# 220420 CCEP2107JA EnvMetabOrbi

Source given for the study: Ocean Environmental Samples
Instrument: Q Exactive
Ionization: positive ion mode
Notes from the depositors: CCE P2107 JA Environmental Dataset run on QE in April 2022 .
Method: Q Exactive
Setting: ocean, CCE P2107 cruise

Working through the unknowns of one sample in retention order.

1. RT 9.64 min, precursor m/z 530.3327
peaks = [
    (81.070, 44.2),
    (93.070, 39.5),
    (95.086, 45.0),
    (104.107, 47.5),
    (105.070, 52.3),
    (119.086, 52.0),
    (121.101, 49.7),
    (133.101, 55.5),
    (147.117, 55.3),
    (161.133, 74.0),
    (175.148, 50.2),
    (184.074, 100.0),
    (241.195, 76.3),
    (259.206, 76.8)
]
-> Small ions: 161.133 C12H17+, 147.117 C11H15+, 119.086 C9H11+, 105.070 C8H9+, 104.107 C5H14NO+, 95.086 C7H11+, 93.070 C7H9+, 81.070 C6H9+. Often a marker: 104.107 (choline); isomers are possible.

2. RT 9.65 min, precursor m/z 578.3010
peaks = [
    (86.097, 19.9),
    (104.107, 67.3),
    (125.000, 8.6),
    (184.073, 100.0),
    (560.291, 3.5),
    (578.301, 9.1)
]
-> Ion formula probably C29H50KNO6P+. Another ion of the same compound would help confirm this. Estimated probability 0.75.
Peaks: 578.301 C29H50KNO6P+ (precursor) | 104.107 C5H14NO+ | 86.097 C5H12N+

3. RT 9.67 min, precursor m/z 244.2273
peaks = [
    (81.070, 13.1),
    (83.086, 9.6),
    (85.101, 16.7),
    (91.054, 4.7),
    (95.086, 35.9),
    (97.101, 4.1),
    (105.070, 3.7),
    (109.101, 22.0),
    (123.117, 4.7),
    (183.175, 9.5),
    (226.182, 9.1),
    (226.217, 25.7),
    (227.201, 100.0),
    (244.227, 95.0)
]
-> Tentatively N-(3-hydroxypropyl)undecanamide, CCCCCCCCCCC(=O)NCCCO or a related isomer (C14H29NO2, [M+H]+). Likely class: Organonitrogen compounds. Estimated probability 0.52.
Ranked candidates for C14H29NO2 [M+H]+: N-lauroylethanolamine, CCCCCCCCCCCC(=O)NCCO (30%) | N-(3-hydroxypropyl)undecanamide, CCCCCCCCCCC(=O)NCCCO (11%) | 2-aminoethyl dodecanoate, CCCCCCCCCCCC(=O)OCCN (5%) | none of these (54%)
Peaks: 244.227 C14H30NO2+ (precursor) | 227.201 C14H27O2+ (NH3 lost) | 226.217 C14H28NO+ (H2O lost) | 183.175 C12H23O+ (C2H7NO lost) | 123.117 C9H15+ | 109.101 C8H13+ | 97.101 C7H13+ | 95.086 C7H11+ | 91.054 C7H7+ | 85.101 C6H13+ | 83.086 C6H11+ | 81.070 C6H9+

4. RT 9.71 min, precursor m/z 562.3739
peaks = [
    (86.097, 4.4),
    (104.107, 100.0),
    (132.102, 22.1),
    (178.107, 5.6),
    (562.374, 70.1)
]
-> Tentatively LDGCC 22:6, CCC=CCC=CCC=CCC=CCC=CCC=CCCC(=O)OCC(O)COC(OCC[N+](C)(C)C)C(=O)[O-] or a related isomer (C32H51NO7, [M+H]+). Estimated probability 0.66.
Ranked candidates for C32H51NO7 [M+H]+: LDGCC 22:6, CCC=CCC=CCC=CCC=CCC=CCC=CCCC(=O)OCC(O)COC(OCC[N+](C)(C)C)C(=O)[O-] (66%) | CCC=CCC=CCC=CCC=CCC=CCC=CCCC(=O)OC(CO)COC(OCC[N+](C)(C)C)C(=O)[O-] (in silico) (3%) | none of these (31%)
Peaks: 562.374 C32H52NO7+ (precursor) | 178.107 C7H16NO4+ | 132.102 C6H14NO2+ | 104.107 C5H14NO+ | 86.097 C5H12N+

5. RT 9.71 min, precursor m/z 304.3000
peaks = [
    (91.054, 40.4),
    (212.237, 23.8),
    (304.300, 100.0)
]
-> Benzododecinium, CCCCCCCCCCCC[N+](C)(C)Cc1ccccc1 or a close isomer (C21H38N, [M]+). Estimated probability 0.97.
Ranked candidates for C21H38N [M]+: Benzododecinium, CCCCCCCCCCCC[N+](C)(C)Cc1ccccc1 (97%) | none of these (3%)
Peaks: 304.300 C21H38N+ (precursor) | 212.237 C14H30N+ (C7H8 lost) | 91.054 C7H7+

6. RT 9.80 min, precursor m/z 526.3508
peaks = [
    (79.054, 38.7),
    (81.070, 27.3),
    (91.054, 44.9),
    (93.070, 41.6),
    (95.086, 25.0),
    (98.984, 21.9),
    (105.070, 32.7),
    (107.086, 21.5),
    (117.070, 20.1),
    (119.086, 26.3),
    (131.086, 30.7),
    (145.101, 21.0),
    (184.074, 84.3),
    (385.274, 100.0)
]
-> The ion is C25H53NO8P+. A better scan would help confirm this. Estimated probability 0.94.
Peaks: 184.074 C5H15NO4P+ | 131.086 C10H11+ | 119.086 C9H11+ | 117.070 C9H9+ | 107.086 C8H11+ | 105.070 C8H9+ | 98.984 H4O4P+ | 95.086 C7H11+ | 93.070 C7H9+ | 91.054 C7H7+ | 81.070 C6H9+ | 79.054 C6H7+

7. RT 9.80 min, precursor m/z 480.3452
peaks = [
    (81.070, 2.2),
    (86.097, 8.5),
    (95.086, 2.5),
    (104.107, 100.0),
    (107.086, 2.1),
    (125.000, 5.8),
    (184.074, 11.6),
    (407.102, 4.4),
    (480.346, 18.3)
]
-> Likely the lipid LPC O-16:1 (C24H50NO6P, [M+H]+). Estimated probability 0.78.
Peaks: 480.346 C24H51NO6P+ (precursor) | 184.074 C5H15NO4P+ | 125.000 C2H6O4P+ | 104.107 C5H14NO+ | 86.097 C5H12N+

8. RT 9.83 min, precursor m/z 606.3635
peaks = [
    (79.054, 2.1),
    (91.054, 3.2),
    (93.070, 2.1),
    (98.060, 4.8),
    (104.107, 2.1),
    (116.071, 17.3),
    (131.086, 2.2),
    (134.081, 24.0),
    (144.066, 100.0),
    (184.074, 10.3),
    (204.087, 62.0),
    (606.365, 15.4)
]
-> Small ions: 144.066 C6H10NO3+, 134.081 C5H12NO3+, 116.071 C5H10NO2+. Tentative formulas, best first: C33H52NO9+ 0.74.
